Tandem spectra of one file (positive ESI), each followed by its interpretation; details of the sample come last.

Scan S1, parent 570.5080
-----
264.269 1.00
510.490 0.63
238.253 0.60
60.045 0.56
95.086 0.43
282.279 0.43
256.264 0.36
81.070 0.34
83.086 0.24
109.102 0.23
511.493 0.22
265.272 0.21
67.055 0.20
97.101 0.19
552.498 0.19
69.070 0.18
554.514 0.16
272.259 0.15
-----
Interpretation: Tentative composition C34H68NO5+. Confidence 0.55. Elutes at 7.1 min.
Chance of each structure for C34H67NO5 [M+H]+: CCCCCCCCCCCCCCC(OC(C)=O)C(=O)NC(CO)C(O)CCCCCCCCCCCCC (in silico), p=0.11; other, p=0.89
Peaks: 60.045 C2H6NO+; 67.055 C5H7+; 69.070 C5H9+; 81.070 C6H9+; 83.086 C6H11+; 95.086 C7H11+; 97.101 C7H13+; 109.102 C8H13+; 238.253 C16H32N+; 256.264 C16H34NO+; 264.269 C18H34N+; 272.259 C16H34NO2+; 282.279 C18H36NO+; 510.490 C32H64NO3+

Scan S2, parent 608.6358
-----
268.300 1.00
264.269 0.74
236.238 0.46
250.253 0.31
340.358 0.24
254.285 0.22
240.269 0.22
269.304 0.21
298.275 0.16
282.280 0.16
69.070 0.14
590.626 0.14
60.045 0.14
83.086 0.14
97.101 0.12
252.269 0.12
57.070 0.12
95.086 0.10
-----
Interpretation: Tentative composition C40H82NO2+. A better scan would help confirm this. Confidence 0.72. Elutes at 7.3 min.
Peaks: 57.070 C4H9+; 60.045 C2H6NO+; 69.070 C5H9+; 83.086 C6H11+; 95.086 C7H11+; 97.101 C7H13+; 236.238 C16H30N+; 240.269 C16H34N+; 250.253 C17H32N+; 252.269 C17H34N+; 254.285 C17H36N+; 264.269 C18H34N+; 268.300 C18H38N+; 282.280 C18H36NO+; 298.275 C18H36NO2+; 340.358 C22H46NO+; 590.626 C40H80NO+

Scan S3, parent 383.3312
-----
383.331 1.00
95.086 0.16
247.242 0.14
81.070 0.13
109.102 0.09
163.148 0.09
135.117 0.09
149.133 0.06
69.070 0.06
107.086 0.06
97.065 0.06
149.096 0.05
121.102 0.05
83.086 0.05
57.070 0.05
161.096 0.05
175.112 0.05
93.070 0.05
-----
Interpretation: Low-mass fragments fit 163.148 C12H19+, 149.133 C11H17+, 149.096 C10H13O+, 135.117 C10H15+, 121.102 C9H13+, 109.102 C8H13+, 107.086 C8H11+, 97.065 C6H9O+, 95.086 C7H11+, 93.070 C7H9+, 83.086 C6H11+, 81.070 C6H9+, 69.070 C5H9+, 57.070 C4H9+. Elutes at 6.6 min.

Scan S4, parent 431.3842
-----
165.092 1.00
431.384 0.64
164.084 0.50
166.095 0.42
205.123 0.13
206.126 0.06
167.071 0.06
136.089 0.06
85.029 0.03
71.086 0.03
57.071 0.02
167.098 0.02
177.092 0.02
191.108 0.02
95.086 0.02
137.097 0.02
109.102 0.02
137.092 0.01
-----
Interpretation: Formula candidates: C24H51N2O4+, score 0.58. If C24H51N2O4+: main product ions: 205.123 C13H17O2+, 167.071 C9H11O3+, 165.092 C10H13O2+. Elutes at 7.1 min.

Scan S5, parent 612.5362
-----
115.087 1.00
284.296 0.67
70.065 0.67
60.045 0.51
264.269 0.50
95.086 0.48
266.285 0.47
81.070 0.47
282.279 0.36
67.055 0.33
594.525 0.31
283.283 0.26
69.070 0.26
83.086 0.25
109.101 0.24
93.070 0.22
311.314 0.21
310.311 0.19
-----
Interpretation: Low-mass fragments fit 115.087 C5H11N2O+, 109.101 C8H13+, 95.086 C7H11+, 93.070 C7H9+, 83.086 C6H11+, 81.070 C6H9+, 70.065 C4H8N+, 69.070 C5H9+, 67.055 C5H7+, 60.045 C2H6NO+. Commonly read as 70.065 (proline immonium), though other structures fit. Elutes at 6.8 min.

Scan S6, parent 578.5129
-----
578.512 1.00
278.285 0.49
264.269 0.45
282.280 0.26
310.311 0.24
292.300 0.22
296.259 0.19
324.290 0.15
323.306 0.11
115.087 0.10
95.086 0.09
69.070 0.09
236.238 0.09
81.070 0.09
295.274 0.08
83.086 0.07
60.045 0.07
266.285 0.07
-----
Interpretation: A weak lead: Cer 34:0;O3, C34H69NO4, [M+Na]+. This ion alone may not settle the call. Confidence 0.62. Elutes at 7.1 min.
Peaks: 60.045 C2H6NO+; 69.070 C5H9+; 81.070 C6H9+; 83.086 C6H11+; 95.086 C7H11+; 236.238 C16H30N+; 264.269 C18H34N+; 266.285 C18H36N+; 278.285 C19H36N+; 282.280 C18H36NO+; 292.300 C20H38N+; 296.259 C18H34NO2+; 310.311 C20H40NO+; 324.290 C20H38NO2+; 578.512 C34H69NNaO4+ (precursor)

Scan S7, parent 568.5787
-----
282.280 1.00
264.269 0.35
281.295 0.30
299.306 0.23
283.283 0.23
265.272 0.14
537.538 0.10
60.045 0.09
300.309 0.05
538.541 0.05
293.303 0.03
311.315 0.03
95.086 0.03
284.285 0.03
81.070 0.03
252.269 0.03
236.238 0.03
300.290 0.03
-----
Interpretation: Tentatively N-[2-(hexadecanoylamino)ethyl]heptadecanamide, CCCCCCCCCCCCCCCCC(=O)NCCNC(=O)CCCCCCCCCCCCCCC or a related isomer (C35H70N2O2, [M+NH4]+). A better scan would help confirm this. Confidence 0.55. Elutes at 6.7 min.
Chance of each structure for C35H70N2O2 [M+NH4]+: N-[2-(hexadecanoylamino)ethyl]heptadecanamide, CCCCCCCCCCCCCCCCC(=O)NCCNC(=O)CCCCCCCCCCCCCCC, p=0.55; other, p=0.45
Peaks: 60.045 C2H6NO+; 264.269 C18H34N+; 281.295 C18H37N2+; 282.280 C18H36NO+; 299.306 C18H39N2O+; 537.538 C34H69N2O2+

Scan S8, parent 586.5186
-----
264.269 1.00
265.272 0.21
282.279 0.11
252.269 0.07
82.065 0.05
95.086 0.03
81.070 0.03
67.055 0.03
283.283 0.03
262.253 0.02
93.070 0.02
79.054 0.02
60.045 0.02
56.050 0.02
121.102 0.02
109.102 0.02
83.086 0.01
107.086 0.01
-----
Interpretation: A weak lead: Cer 38:5;O2, C38H67NO3, [M+H]+. Confidence 0.55. Elutes at 6.7 min.
Peaks: 82.065 C5H8N+; 252.269 C17H34N+; 264.269 C18H34N+; 282.279 C18H36NO+

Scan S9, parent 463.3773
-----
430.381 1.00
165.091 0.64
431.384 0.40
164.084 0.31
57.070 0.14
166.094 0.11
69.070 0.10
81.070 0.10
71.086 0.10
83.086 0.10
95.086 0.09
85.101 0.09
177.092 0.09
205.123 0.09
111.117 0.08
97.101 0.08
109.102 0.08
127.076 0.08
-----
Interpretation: Tentative composition C29H51O4+. This ion alone may not settle the call. Elutes at 6.9 min.

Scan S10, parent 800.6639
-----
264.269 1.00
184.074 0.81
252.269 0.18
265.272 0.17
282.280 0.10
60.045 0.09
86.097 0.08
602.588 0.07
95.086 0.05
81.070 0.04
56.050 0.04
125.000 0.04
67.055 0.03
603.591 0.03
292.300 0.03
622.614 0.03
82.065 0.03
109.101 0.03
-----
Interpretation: Low-mass fragments fit 86.097 C5H12N+, 60.045 C2H6NO+. Elutes at 7.0 min.

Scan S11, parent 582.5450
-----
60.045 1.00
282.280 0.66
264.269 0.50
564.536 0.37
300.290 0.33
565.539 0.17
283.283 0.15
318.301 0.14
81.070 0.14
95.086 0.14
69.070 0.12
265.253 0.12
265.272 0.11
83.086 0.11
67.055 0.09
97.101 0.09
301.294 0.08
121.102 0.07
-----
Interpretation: A weak lead: Cer 36:1;O3, C36H71NO4, [M+H]+. Confidence 0.63. Elutes at 7.1 min.
Peaks: 60.045 C2H6NO+; 67.055 C5H7+; 69.070 C5H9+; 81.070 C6H9+; 83.086 C6H11+; 95.086 C7H11+; 97.101 C7H13+; 121.102 C9H13+; 264.269 C18H34N+; 265.253 C18H33O+; 282.280 C18H36NO+; 300.290 C18H38NO2+; 318.301 C18H40NO3+; 564.536 C36H70NO3+

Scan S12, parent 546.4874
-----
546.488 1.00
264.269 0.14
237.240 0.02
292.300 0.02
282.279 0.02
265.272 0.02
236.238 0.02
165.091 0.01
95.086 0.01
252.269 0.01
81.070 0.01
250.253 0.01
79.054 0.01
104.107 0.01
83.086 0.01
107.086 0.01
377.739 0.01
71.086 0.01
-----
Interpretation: A weak lead: Cer 33:1;O2, C33H65NO3, [M+Na]+. This ion alone may not settle the call. Confidence 0.58. Elutes at 7.2 min.
Peaks: 71.086 C5H11+; 79.054 C6H7+; 81.070 C6H9+; 83.086 C6H11+; 95.086 C7H11+; 104.107 C5H14NO+; 107.086 C8H11+; 165.091 C10H13O2+; 236.238 C16H30N+; 250.253 C17H32N+; 252.269 C17H34N+; 264.269 C18H34N+; 282.279 C18H36NO+; 292.300 C20H38N+; 546.488 C33H65NNaO3+ (precursor)

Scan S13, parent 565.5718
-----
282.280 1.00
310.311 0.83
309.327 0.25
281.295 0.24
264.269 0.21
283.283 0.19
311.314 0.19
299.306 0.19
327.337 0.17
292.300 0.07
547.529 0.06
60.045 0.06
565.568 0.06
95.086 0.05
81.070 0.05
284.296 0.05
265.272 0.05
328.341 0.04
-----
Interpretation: Low-mass fragments fit 95.086 C7H11+, 81.070 C6H9+, 60.045 C2H6NO+. Elutes at 7.3 min.

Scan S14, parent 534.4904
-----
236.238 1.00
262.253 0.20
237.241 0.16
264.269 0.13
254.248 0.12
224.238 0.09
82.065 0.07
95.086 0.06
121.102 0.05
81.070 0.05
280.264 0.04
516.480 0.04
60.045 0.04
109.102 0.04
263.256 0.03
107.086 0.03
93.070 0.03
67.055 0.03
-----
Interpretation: A weak lead: Cer 34:3;O2, C34H63NO3, [M+H]+. Confidence 0.68. Elutes at 6.4 min.
Peaks: 81.070 C6H9+; 82.065 C5H8N+; 95.086 C7H11+; 121.102 C9H13+; 224.238 C15H30N+; 236.238 C16H30N+; 254.248 C16H32NO+; 262.253 C18H32N+; 264.269 C18H34N+; 280.264 C18H34NO+; 516.480 C34H62NO2+

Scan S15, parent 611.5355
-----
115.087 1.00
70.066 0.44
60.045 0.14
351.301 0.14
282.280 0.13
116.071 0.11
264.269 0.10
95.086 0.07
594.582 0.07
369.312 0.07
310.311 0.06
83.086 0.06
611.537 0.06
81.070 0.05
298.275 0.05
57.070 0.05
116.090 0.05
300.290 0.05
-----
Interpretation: Tentatively 5-amino-2-(9-tridecanoyloxyoctadecanoylamino)pentanoic acid, CCCCCCCCCCCCC(=O)OC(CCCCCCCCC)CCCCCCCC(=O)NC(CCCN)C(=O)O or a related isomer (C36H70N2O5, [M+H]+). Confidence 0.52. Elutes at 7.2 min.
Peaks: 57.070 C4H9+; 60.045 C2H6NO+; 70.066 C4H8N+; 81.070 C6H9+; 83.086 C6H11+; 95.086 C7H11+; 115.087 C5H11N2O+; 116.071 C5H10NO2+; 264.269 C18H34N+; 282.280 C18H36NO+; 298.275 C18H36NO2+; 300.290 C18H38NO2+; 310.311 C20H40NO+; 351.301 C21H39N2O2+; 369.312 C21H41N2O3+; 611.537 C36H71N2O5+ (precursor)

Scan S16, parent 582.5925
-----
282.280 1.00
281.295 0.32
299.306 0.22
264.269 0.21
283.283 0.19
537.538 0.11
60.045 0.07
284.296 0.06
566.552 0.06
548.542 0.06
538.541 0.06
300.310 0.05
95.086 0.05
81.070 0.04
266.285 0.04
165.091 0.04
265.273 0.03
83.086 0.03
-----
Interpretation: Tentative composition C36H76N3O2+. Confidence 0.58. Elutes at 6.7 min.
Chance of each structure for C36H72N2O2 [M+NH4]+: N-[2-(hexadecanoylamino)ethyl]octadecanamide, CCCCCCCCCCCCCCCCCC(=O)NCCNC(=O)CCCCCCCCCCCCCCC, p=0.16; other, p=0.84
Peaks: 60.045 C2H6NO+; 81.070 C6H9+; 95.086 C7H11+; 264.269 C18H34N+; 266.285 C18H36N+; 281.295 C18H37N2+; 282.280 C18H36NO+; 284.296 C18H38NO+; 299.306 C18H39N2O+; 537.538 C34H69N2O2+

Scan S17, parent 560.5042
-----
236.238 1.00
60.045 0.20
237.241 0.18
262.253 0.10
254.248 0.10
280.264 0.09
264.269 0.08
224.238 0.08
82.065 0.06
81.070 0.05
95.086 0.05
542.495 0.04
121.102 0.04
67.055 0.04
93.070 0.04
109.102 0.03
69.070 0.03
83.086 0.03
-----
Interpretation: A weak lead: Cer 36:4;O2, C36H65NO3, [M+H]+. Confidence 0.53. Elutes at 6.5 min.
Peaks: 60.045 C2H6NO+; 81.070 C6H9+; 82.065 C5H8N+; 95.086 C7H11+; 224.238 C15H30N+; 236.238 C16H30N+; 254.248 C16H32NO+; 262.253 C18H32N+; 264.269 C18H34N+; 280.264 C18H34NO+

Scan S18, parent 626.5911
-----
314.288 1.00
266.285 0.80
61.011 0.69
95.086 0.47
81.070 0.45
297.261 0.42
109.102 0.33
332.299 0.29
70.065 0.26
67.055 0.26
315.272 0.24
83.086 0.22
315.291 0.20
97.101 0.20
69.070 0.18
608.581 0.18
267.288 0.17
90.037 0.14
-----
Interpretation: Tentative composition C39H80NO2S+. Confidence 0.59. Elutes at 6.7 min.
Chance of each structure for C39H79NO2S [M+H]+: CCCCCCCCCCCCCCCCCCCC(=O)NC(CSC)C(O)CCCCCCCCCCCCCCC (in silico), p=0.12; other, p=0.88
Peaks: 61.011 C2H5S+; 67.055 C5H7+; 69.070 C5H9+; 70.065 C4H8N+; 81.070 C6H9+; 83.086 C6H11+; 90.037 C3H8NS+; 95.086 C7H11+; 97.101 C7H13+; 109.102 C8H13+; 266.285 C18H36N+; 297.261 C19H37S+; 314.288 C19H40NS+; 315.272 C19H39OS+; 332.299 C19H42NOS+; 608.581 C39H78NOS+

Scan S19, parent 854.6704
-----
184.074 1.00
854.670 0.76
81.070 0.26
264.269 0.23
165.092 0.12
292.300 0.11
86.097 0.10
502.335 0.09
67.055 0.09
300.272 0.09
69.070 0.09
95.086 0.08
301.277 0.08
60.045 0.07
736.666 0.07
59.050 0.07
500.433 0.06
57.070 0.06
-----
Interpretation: Low-mass fragments fit 165.092 C10H13O2+, 95.086 C7H11+, 86.097 C5H12N+, 81.070 C6H9+, 69.070 C5H9+, 67.055 C5H7+, 60.045 C2H6NO+, 59.050 C3H7O+, 57.070 C4H9+. Elutes at 7.3 min.

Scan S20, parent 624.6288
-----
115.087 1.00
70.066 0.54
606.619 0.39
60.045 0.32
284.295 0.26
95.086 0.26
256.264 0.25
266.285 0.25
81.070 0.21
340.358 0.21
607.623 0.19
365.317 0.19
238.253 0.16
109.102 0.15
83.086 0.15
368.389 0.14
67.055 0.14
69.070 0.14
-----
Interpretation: The ion is C40H82NO3+. Confidence 0.96. Elutes at 7.2 min.
Peaks: 60.045 C2H6NO+; 67.055 C5H7+; 69.070 C5H9+; 70.066 C4H8N+; 81.070 C6H9+; 83.086 C6H11+; 95.086 C7H11+; 109.102 C8H13+; 238.253 C16H32N+; 256.264 C16H34NO+; 266.285 C18H36N+; 284.295 C18H38NO+; 340.358 C22H46NO+; 368.389 C24H50NO+; 606.619 C40H80NO2+

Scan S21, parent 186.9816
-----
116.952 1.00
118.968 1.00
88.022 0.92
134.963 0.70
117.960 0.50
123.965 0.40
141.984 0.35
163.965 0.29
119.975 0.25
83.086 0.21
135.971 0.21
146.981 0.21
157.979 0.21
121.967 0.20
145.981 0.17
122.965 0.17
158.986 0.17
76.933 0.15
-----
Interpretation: Likely inorganic or metal-containing ion. Confidence 0.80. Elutes at 6.9 min.

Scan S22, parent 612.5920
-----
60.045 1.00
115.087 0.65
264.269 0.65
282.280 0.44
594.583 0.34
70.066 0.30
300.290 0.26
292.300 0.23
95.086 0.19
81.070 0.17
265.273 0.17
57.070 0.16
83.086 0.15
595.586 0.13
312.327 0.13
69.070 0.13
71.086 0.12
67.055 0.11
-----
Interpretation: A weak lead: Cer 38:0;O3, C38H77NO4, [M+H]+. Confidence 0.58. Elutes at 7.3 min.
Peaks: 57.070 C4H9+; 60.045 C2H6NO+; 67.055 C5H7+; 69.070 C5H9+; 70.066 C4H8N+; 71.086 C5H11+; 81.070 C6H9+; 83.086 C6H11+; 95.086 C7H11+; 264.269 C18H34N+; 282.280 C18H36NO+; 292.300 C20H38N+; 300.290 C18H38NO2+; 312.327 C20H42NO+; 594.583 C38H76NO3+

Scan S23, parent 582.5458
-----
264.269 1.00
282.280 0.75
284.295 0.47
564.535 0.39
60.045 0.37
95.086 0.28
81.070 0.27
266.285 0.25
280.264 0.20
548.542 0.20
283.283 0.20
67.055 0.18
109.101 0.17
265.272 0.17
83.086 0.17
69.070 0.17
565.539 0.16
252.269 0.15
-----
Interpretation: Ion C36H72NO4+, likely [M+H]+ of C36H71NO4; structure open. Confidence 0.96. Elutes at 6.6 min.
Peaks: 60.045 C2H6NO+; 67.055 C5H7+; 69.070 C5H9+; 81.070 C6H9+; 83.086 C6H11+; 95.086 C7H11+; 109.101 C8H13+; 252.269 C17H34N+; 264.269 C18H34N+; 266.285 C18H36N+; 280.264 C18H34NO+; 282.280 C18H36NO+; 284.295 C18H38NO+; 564.535 C36H70NO3+

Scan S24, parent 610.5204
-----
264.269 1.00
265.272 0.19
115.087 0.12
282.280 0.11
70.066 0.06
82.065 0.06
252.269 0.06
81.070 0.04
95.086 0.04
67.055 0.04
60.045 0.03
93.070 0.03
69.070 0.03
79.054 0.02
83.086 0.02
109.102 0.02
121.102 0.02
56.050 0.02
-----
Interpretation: Tentative composition C40H68NO3+. Confidence 0.55. Elutes at 6.5 min.
Peaks: 70.066 C4H8N+; 81.070 C6H9+; 82.065 C5H8N+; 95.086 C7H11+; 252.269 C17H34N+; 264.269 C18H34N+; 282.280 C18H36NO+

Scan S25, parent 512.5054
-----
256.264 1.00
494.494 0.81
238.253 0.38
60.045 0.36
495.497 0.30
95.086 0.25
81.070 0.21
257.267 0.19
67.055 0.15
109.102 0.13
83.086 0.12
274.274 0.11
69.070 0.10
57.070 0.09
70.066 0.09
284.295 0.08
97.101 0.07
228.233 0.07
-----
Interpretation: A weak lead: Cer 32:0;O2, C32H65NO3, [M+H]+. Confidence 0.51. Elutes at 7.1 min.
Peaks: 57.070 C4H9+; 60.045 C2H6NO+; 67.055 C5H7+; 69.070 C5H9+; 70.066 C4H8N+; 81.070 C6H9+; 83.086 C6H11+; 95.086 C7H11+; 97.101 C7H13+; 109.102 C8H13+; 228.233 C14H30NO+; 238.253 C16H32N+; 256.264 C16H34NO+; 274.274 C16H36NO2+; 284.295 C18H38NO+; 494.494 C32H64NO2+

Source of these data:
Organism: Mus musculus
Mass spectrometer: Q Exactive
Preparation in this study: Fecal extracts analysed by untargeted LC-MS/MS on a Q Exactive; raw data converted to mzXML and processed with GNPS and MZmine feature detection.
Material: feces
Data set: ApoE hypoxia additional mice for 3D mouse manuscript
Keywords: bile acids, murine
MassIVE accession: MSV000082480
